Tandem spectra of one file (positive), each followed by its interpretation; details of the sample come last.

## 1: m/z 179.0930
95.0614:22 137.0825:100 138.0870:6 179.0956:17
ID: Losses from the precursor: C2H2O to 137.0825. Likely formula C8H10N4O ([M+H]+, ion C8H11N4O+). A better scan would help confirm this. Estimated probability 0.84. Observed at 0.1 min.

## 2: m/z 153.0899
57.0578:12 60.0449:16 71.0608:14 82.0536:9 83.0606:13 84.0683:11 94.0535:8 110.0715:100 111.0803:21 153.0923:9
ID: Losses from the precursor: C2H2O to 111.0803. Ion formula probably C9H13O2+. Estimated probability 0.84. Observed at 0.1 min.
Ranked candidates for C9H12O2 [M+H]+: 3,5-Dimethoxytoluene, COc1cc(C)cc(OC)c1, p=0.18 | Trimethylhydroquinone, Cc1cc(O)c(C)c(C)c1O, p=0.07 | 4-methyl-2-propylcyclopent-4-ene-1,3-dione, CCCC1C(=O)C=C(C)C1=O, p=0.07 | 1-(5-methoxycyclohexa-1,4-dien-1-yl)ethanone, COC1=CCC=C(C(C)=O)C1, p=0.05 | other, p=0.63

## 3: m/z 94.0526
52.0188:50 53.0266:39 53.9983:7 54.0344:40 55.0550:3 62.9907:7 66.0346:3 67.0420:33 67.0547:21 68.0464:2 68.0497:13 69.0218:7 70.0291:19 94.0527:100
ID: Losses from the precursor: HCN to 67.0420. Fragments with one fitting formula: 66.0346 C4H4N+, 54.0344 C3H4N+, 52.0188 C3H2N+. No formula scored well. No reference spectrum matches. Observed at 0.0 min.

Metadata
Sample origin: Mus musculus
Mass spectrometer: Q-Exactive
Preparation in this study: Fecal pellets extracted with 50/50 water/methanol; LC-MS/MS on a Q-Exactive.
Sample metadata: dose: 8 weeks; cage: 4; medium: high-fat diet; setting: On counter; material: feces; latitude and longitude as deposited: 32.84 N, 117.26 W; genotype: LDLR knockout; time: collection 1; treatment: room air control; extract: 50/50 water/methanol
Dataset: Mouse Fecal Metabolites
